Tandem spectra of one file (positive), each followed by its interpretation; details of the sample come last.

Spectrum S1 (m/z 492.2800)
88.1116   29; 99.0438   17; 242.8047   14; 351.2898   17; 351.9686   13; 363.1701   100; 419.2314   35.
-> Fragments with one fitting formula: 99.0438 C5H7O2+, 88.1116 C5H14N+. The spectrum may be mixed. tR 3.1 min. CE 30.

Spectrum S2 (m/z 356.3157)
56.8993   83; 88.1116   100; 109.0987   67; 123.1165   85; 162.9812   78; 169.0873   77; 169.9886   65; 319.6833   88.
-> Ion formula probably C21H42NO3+. Some main peaks are unassigned, so the spectrum may be mixed. The spectrum may be mixed. tR 3.1 min. CE 30.

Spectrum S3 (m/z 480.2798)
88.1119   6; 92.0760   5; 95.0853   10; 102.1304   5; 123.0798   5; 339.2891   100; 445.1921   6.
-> Candidate ion formulas, none certain: C22H42NO10+ (score 0.87, explains 71%). Assuming C22H42NO10+: main product ions: 339.2891 C21H39O3+, 123.0798 C8H11O+, 95.0853 C7H11+. The spectrum may be mixed. tR 3.1 min. CE 30.

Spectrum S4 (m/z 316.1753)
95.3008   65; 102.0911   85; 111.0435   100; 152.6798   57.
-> Ion formula probably C15H26NO6+. The spectrum may be mixed. tR 3.1 min. CE 30.
Fragment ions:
- m/z 111.0435 C6H7O2+
- m/z 102.0911 C5H12NO+

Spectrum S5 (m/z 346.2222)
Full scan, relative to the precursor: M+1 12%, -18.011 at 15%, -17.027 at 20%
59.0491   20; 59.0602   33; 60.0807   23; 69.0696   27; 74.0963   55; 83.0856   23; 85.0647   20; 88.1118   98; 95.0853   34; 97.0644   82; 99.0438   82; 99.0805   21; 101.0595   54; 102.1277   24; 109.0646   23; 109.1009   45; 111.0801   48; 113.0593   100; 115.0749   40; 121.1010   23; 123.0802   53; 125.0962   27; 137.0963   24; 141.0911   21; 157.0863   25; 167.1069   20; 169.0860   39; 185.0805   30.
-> Ion formula probably C17H32NO6+. This scan alone may not settle the call. tR 3.1 min. CE 30.
Fragment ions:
- m/z 185.0805 C9H13O4+ (loss of C8H19NO2)
- m/z 169.0860 C9H13O3+ (loss of C8H19NO3)
- m/z 167.1069 C10H15O2+ (loss of C7H17NO4)
- m/z 157.0863 C8H13O3+ (loss of C9H19NO3)
- m/z 141.0911 C8H13O2+
- m/z 137.0963 C9H13O+
- m/z 125.0962 C8H13O+
- m/z 123.0802 C8H11O+
- m/z 121.1010 C9H13+
- m/z 115.0749 C6H11O2+
- m/z 113.0593 C6H9O2+
- m/z 111.0801 C7H11O+
- m/z 109.1009 C8H13+
- m/z 109.0646 C7H9O+
- m/z 102.1277 C6H16N+
- m/z 101.0595 C5H9O2+
- m/z 99.0805 C6H11O+
- m/z 99.0438 C5H7O2+
- m/z 97.0644 C6H9O+
- m/z 95.0853 C7H11+
- m/z 88.1118 C5H14N+
- m/z 85.0647 C5H9O+
- m/z 83.0856 C6H11+
- m/z 74.0963 C4H12N+
- m/z 69.0696 C5H9+
- m/z 60.0807 C3H10N+
- m/z 59.0491 C3H7O+

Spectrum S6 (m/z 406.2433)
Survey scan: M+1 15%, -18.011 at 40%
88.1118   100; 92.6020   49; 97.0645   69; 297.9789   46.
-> Ion formula C19H36NO8+; adduct and structure open. This scan alone may not settle the call. tR 3.1 min. CE 30.
Fragment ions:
- m/z 97.0645 C6H9O+
- m/z 88.1118 C5H14N+
Chance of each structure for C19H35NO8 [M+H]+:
- COCC1CC(O)CN1C(=O)CCCCCOC1OC(CO)C(O)C(O)C1C: 0.11
- COC1CC(CO)N(C(=O)CCCCCOC2OC(CO)C(O)C(O)C2C)C1: 0.05
- something else: 0.84

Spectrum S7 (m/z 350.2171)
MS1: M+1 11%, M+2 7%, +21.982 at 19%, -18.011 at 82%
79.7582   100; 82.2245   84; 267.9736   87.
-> Ion formula probably C16H32NO7+. This scan alone may not settle the call. Some main peaks are unassigned, so the spectrum may be mixed. tR 3.1 min. CE 30.

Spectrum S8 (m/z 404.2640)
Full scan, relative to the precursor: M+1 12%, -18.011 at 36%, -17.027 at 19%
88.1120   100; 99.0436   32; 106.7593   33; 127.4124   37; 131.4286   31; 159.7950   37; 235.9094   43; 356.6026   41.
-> Ion formula probably C20H38NO7+. This scan alone may not settle the call. Some main peaks are unassigned, so the spectrum may be mixed. tR 3.1 min. CE 30.

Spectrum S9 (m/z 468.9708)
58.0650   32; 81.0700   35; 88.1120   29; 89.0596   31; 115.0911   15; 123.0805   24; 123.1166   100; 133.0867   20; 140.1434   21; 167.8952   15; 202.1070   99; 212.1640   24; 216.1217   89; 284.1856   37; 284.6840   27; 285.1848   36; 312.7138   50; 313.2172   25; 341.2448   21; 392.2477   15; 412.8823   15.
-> Fragments with one fitting formula: 140.1434 C9H18N+, 123.1166 C9H15+, 123.0805 C8H11O+, 89.0596 C4H9O2+, 88.1120 C5H14N+, 81.0700 C6H9+, 58.0650 C3H8N+. The spectrum may be mixed. tR 3.1 min. CE 30.

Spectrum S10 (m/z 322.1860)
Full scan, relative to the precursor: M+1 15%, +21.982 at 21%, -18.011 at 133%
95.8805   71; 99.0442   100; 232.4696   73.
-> Ion formula probably C14H28NO7+. Another ion of the same compound would help confirm this. Some main peaks are unassigned, so the spectrum may be mixed. tR 3.1 min. CE 30.

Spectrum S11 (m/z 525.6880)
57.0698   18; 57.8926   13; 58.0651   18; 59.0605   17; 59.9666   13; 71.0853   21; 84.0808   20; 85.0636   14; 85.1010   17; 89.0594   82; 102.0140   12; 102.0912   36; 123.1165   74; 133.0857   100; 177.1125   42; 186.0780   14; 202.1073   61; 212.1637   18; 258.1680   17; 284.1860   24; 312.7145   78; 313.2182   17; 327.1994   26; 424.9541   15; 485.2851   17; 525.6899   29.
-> Fragments with one fitting formula: 133.0857 C6H13O3+, 123.1165 C9H15+, 102.0912 C5H12NO+, 89.0594 C4H9O2+, 85.1010 C6H13+, 84.0808 C5H10N+, 71.0853 C5H11+, 59.0605 C2H7N2+, 58.0651 C3H8N+, 57.0698 C4H9+. The spectrum may be mixed. tR 3.1 min. CE 30.

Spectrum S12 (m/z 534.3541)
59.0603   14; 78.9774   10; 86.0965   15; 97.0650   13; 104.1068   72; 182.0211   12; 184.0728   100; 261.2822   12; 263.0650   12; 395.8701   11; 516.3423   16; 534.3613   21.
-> Likely formula C27H52NO7P ([M+H]+, ion C27H53NO7P+). Likely class: Glycerophospholipids. The spectrum may be mixed. tR 3.1 min. CE 30.
Fragment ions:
- m/z 516.3423 C27H51NO6P+ (loss of H2O)
- m/z 184.0728 C5H15NO4P+
- m/z 182.0211 C4H9NO5P+
- m/z 104.1068 C5H14NO+
- m/z 97.0650 C6H9O+
- m/z 86.0965 C5H12N+

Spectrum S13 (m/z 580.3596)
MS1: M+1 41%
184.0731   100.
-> Candidate ion formulas, none certain: C28H55NO9P+ (score 0.11, explains 56%). tR 3.1 min. CE 30.

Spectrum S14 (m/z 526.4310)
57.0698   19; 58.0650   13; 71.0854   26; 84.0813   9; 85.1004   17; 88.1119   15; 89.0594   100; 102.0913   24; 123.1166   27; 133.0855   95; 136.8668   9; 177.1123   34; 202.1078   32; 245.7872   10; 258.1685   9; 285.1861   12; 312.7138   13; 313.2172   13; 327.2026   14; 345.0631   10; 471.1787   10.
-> Ion formula probably C27H60NO8+. The spectrum may be mixed. tR 3.1 min. CE 30.
Fragment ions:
- m/z 258.1685 C13H24NO4+
- m/z 202.1078 C9H16NO4+
- m/z 123.1166 C9H15+
- m/z 85.1004 C6H13+
- m/z 71.0854 C5H11+
- m/z 57.0698 C4H9+

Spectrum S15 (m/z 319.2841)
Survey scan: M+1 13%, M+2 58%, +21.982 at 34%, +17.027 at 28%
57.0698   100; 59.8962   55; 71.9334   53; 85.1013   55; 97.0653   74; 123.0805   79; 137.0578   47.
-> Ion formula probably C18H39O4+. tR 3.1 min. CE 30.
Fragment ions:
- m/z 123.0805 C8H11O+ (loss of C10H28O3)
- m/z 97.0653 C6H9O+
- m/z 85.1013 C6H13+
- m/z 57.0698 C4H9+

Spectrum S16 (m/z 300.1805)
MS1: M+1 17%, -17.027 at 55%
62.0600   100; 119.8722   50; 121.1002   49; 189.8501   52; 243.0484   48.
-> Ion formula probably C15H26NO5+. Some main peaks are unassigned, so the spectrum may be mixed. tR 3.1 min. CE 30.

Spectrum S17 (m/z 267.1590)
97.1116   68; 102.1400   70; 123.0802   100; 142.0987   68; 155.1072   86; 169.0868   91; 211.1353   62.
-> Ion formula C15H23O4+; adduct and structure open. This scan alone may not settle the call. The spectrum may be mixed. tR 3.1 min. CE 30.

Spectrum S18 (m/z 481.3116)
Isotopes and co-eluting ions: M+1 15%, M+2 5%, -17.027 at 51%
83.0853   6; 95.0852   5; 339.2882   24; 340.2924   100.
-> Ion formula C23H47NO7P+; adduct and structure open. What was isolated is the M+1 isotope of that ion. tR 3.1 min. CE 30.

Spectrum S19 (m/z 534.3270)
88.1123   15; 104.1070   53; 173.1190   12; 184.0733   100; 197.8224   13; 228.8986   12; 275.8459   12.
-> Fragments with one fitting formula: 104.1070 C5H14NO+, 88.1123 C5H14N+. The spectrum may be mixed. tR 3.1 min. CE 30.

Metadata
Organism or sample type: Caenorhabditis elegans
Mass spectrometer: Thermo Orbitrap ID-X Tribrid
Study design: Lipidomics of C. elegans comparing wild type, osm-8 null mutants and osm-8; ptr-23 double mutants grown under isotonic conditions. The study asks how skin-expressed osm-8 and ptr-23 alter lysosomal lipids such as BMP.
Sample: genotype: osm-8(dr170) ptr-23(dr180) double mutant; material: whole worms (day 1 adults); time: day 1 adult; method: positive mode lipidomics, C18; medium: NGM plates with OP50, 51 mM NaCl
Data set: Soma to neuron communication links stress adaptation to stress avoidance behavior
